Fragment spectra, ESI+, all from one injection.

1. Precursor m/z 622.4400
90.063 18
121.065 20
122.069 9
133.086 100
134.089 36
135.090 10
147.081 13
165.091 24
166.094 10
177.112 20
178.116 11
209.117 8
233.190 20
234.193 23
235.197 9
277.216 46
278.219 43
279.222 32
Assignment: Ion C32H62NO10+, likely [M+NH4]+ of C32H58O10; structure open. What was isolated is the M+2 isotope of that ion. (p = 0.78). Retention 14.1 min.

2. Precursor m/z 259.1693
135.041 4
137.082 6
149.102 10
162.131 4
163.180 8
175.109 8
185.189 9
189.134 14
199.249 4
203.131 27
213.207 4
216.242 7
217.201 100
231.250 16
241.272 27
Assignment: Ion formula C17H23O2+; adduct and structure open. A better scan would help confirm this. Some main peaks are unassigned, so the spectrum may be mixed. Retention 14.1 min.

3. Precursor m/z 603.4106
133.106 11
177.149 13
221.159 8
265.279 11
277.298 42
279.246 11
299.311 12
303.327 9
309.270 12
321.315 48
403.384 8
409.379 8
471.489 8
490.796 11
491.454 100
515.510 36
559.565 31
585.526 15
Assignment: Best ion formula, uncertain: C32H59O10+. A better scan would help confirm this. Some main peaks are unassigned, so the spectrum may be mixed. Retention 14.1 min.

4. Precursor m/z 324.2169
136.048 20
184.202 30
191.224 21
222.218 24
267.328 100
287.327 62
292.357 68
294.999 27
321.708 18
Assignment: Best ion formula, uncertain: C18H30NO4+. Retention 14.1 min.

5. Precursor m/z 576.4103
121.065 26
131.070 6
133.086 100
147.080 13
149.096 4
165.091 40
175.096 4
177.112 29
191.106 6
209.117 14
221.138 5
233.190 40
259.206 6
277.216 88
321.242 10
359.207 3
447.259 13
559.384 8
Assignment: Tentatively Anapoe-X-114, CC(C)(C)CC(C)(C)c1ccc(OCCOCCOCCOCCOCCOCCOCCOCCO)cc1 (C30H54O9, [M+NH4]+). Likely class: Benzene and substituted derivatives. (p = 0.61). Retention 14.3 min.
Peak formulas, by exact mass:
  121.065 = C8H9O+
  131.070 = C6H11O3+
  133.086 = C6H13O3+
  147.080 = C10H11O+
  149.096 = C10H13O+
  165.091 = C10H13O2+
  177.112 = C8H17O4+
  191.106 = C12H15O2+
  209.117 = C12H17O3+
  221.138 = C10H21O5+
  233.190 = C16H25O+
  259.206 = C18H27O+
  277.216 = C18H29O2+
  447.259 = C22H39O9+ (C8H19N lost)
  559.384 = C30H55O9+ (NH3 lost)
Structure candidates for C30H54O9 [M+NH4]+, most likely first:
  Anapoe-X-114, CC(C)(C)CC(C)(C)c1ccc(OCCOCCOCCOCCOCCOCCOCCOCCO)cc1, p=0.61
  other, p=0.39

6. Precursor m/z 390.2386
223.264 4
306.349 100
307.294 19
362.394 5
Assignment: Best ion formula, uncertain: C21H32N3O4+. This ion alone may not settle the call. Some main peaks are unassigned, so the spectrum may be mixed. Retention 14.4 min.

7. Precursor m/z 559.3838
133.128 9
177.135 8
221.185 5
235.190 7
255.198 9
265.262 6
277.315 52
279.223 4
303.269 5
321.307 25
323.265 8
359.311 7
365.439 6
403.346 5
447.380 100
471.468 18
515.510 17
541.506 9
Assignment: Ion formula C30H55O9+; adduct and structure open. A better scan would help confirm this. Retention 14.4 min.

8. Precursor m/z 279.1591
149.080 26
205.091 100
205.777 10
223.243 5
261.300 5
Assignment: Best ion formula, uncertain: C16H23O4+. Some main peaks are unassigned, so the spectrum may be mixed. Retention 14.4 min.

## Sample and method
Sample origin: Homo sapiens
Instrument: LTQ Orbitrap Velos
Study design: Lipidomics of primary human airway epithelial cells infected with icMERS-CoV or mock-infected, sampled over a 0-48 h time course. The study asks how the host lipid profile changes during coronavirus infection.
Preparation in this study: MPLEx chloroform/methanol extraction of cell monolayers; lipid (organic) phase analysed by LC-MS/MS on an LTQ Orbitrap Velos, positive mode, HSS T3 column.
Treatment: mock infection
Time: 36 h
Method: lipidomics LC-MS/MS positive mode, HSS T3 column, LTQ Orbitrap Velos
Material: primary human airway epithelial cells
Data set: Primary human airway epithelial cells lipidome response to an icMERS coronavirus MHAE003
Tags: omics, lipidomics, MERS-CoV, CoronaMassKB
